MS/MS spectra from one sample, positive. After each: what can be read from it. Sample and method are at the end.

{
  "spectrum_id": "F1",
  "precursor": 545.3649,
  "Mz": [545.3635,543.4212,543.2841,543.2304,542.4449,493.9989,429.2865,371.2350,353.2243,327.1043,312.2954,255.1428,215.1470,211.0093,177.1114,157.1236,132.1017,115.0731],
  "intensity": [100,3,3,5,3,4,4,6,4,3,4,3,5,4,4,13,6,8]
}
Tentative composition C27H54NaO9+. This ion alone may not settle the call. Eluted at 610 s.

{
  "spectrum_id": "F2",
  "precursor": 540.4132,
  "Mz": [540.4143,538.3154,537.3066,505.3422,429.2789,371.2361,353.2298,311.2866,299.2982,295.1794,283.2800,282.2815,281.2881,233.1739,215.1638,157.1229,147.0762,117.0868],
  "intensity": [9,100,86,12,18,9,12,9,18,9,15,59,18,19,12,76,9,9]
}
Tentative composition C27H58NO9+. Some main peaks are unassigned, so the spectrum may be mixed. Eluted at 614 s.

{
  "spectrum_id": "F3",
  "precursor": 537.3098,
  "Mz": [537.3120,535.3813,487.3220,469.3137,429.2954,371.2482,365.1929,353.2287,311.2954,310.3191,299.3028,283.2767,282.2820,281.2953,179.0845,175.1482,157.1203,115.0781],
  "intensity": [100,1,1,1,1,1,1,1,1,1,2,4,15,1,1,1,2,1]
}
Tentative composition C31H47NaO4P+. This ion alone may not settle the call. Eluted at 615 s.

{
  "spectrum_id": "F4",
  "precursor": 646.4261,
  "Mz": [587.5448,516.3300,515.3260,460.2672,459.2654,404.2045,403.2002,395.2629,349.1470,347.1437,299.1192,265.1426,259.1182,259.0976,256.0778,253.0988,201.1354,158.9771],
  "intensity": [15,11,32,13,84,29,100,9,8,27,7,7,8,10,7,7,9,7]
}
Tentative composition C35H61NNaO8+. A better scan would help confirm this. Eluted at 617 s.

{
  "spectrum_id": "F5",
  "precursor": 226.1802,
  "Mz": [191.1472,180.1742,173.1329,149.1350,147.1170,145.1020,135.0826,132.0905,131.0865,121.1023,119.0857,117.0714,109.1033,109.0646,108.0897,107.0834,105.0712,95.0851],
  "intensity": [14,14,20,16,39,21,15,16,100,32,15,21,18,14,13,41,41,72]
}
Ion formula C13H24NO2+; adduct and structure open. A better scan would help confirm this. Eluted at 618 s.
Peaks: m/z 180.1742 C12H22N+ (loss of CH2O2); m/z 173.1329 C13H17+ (loss of 2 H2O + NH3); m/z 147.1170 C11H15+ (loss of C2H9NO2); m/z 145.1020 C11H13+ (loss of C2H11NO2); m/z 131.0865 C10H11+ (loss of C3H13NO2); m/z 121.1023 C9H13+ (loss of C4H11NO2); m/z 119.0857 C9H11+ (loss of C4H13NO2); m/z 109.0646 C7H9O+ (loss of C6H15NO); m/z 95.0851 C7H11+ (loss of C6H13NO2)

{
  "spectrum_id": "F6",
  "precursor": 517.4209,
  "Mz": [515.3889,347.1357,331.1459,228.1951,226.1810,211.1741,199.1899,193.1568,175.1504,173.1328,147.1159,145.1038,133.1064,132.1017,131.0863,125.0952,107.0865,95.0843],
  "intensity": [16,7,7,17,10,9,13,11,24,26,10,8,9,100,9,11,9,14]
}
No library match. Formula: undetermined. By mass alone: 173.1328 C13H17+, 131.0863 C10H11+, 107.0865 C8H11+. Eluted at 621 s.

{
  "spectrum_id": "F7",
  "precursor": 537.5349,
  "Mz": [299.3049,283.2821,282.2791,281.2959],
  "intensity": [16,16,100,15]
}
Tentatively N-[2-(hexadecanoylamino)ethyl]hexadecanamide, CCCCCCCCCCCCCCCC(=O)NCCNC(=O)CCCCCCCCCCCCCCC or a related isomer (C34H68N2O2, [M+H]+). Class: Fatty Acyls. Eluted at 631 s.
Peaks: m/z 299.3049 C18H39N2O+; m/z 282.2791 C18H36NO+; m/z 281.2959 C18H37N2+
Structure candidates for C34H68N2O2 [M+H]+, most likely first: N-[2-(hexadecanoylamino)ethyl]hexadecanamide, CCCCCCCCCCCCCCCC(=O)NCCNC(=O)CCCCCCCCCCCCCCC 0.68; not listed 0.32

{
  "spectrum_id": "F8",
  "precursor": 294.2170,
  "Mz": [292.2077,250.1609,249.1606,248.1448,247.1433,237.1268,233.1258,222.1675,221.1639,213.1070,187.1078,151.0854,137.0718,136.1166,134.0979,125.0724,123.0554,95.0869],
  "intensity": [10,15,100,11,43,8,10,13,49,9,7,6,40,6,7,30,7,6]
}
Tentative composition C16H28N3O2+. A better scan would help confirm this. Eluted at 633 s.
Peaks: m/z 249.1606 C14H21N2O2+ (loss of C2H7N); m/z 221.1639 C13H21N2O+ (loss of C3H7NO); m/z 137.0718 C7H9N2O+ (loss of C9H19NO); m/z 123.0554 C6H7N2O+ (loss of C10H21NO)

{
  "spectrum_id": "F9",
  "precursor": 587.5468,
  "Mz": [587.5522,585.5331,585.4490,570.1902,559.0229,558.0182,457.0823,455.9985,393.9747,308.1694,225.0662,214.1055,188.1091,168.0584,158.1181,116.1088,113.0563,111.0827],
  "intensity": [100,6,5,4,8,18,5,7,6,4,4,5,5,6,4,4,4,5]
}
Ion formula C36H72N2NaO2+; adduct and structure open. This ion alone may not settle the call. Eluted at 634 s.

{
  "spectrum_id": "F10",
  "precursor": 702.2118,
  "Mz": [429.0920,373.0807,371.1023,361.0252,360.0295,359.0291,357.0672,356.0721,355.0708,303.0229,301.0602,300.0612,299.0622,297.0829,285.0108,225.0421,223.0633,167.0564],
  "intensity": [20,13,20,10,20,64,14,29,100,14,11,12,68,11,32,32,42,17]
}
Likely siloxane background ion. Eluted at 634 s.

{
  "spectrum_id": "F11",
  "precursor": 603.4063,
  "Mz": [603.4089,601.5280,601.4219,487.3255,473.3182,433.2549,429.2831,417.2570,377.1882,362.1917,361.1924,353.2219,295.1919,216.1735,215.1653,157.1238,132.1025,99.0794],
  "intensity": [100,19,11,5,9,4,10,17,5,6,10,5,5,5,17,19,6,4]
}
Tentative composition C30H60NaO10+. A better scan would help confirm this. Eluted at 639 s.

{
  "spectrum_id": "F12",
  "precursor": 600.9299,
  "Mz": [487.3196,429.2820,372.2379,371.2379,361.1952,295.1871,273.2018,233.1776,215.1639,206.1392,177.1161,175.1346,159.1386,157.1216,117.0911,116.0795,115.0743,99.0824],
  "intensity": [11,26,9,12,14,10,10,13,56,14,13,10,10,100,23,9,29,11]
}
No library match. Formula: undetermined. By mass alone: 159.1386 C9H19O2+, 117.0911 C6H13O2+. Eluted at 639 s.

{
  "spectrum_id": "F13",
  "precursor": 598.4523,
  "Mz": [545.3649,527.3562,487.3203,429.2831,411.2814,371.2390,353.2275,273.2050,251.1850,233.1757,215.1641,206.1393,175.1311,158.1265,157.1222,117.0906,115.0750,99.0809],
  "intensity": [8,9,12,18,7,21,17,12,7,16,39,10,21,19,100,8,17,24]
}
Tentative composition C30H64NO10+. Eluted at 644 s.
Peaks: m/z 273.2050 C15H29O4+; m/z 251.1850 C12H27O5+; m/z 233.1757 C12H25O4+; m/z 215.1641 C12H23O3+; m/z 206.1393 C9H20NO4+; m/z 157.1222 C9H17O2+; m/z 117.0906 C6H13O2+; m/z 115.0750 C6H11O2+; m/z 99.0809 C6H11O+

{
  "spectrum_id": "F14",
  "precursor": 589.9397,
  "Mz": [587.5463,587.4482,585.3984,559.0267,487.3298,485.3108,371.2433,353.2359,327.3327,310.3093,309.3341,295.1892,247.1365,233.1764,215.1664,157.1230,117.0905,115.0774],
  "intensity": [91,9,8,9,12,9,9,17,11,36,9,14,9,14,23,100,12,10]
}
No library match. Formula: undetermined. By mass alone: 157.1230 C9H17O2+. Eluted at 645 s.

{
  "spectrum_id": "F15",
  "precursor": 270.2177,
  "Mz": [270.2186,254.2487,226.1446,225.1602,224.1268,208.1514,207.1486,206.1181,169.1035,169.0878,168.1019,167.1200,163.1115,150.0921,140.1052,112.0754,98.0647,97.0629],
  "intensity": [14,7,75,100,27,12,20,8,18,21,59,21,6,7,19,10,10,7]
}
Ion formula C14H28N3O2+; adduct and structure open. A better scan would help confirm this. Some main peaks are unassigned, so the spectrum may be mixed. Eluted at 651 s.

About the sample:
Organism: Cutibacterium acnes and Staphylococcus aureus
Instrument: maXis
Preparation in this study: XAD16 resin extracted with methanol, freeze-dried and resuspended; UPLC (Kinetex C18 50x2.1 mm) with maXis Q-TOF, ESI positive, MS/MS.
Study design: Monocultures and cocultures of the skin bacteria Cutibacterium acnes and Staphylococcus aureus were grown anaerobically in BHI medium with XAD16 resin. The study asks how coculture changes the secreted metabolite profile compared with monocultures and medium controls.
Setting: anaerobic
Strain: KPA171202 and JE2
Treatment: coculture
Method: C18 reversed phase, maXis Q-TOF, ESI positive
Material: culture XAD16 extract
Extract: methanol-water (4:1)
Medium: BHI with XAD16
Study: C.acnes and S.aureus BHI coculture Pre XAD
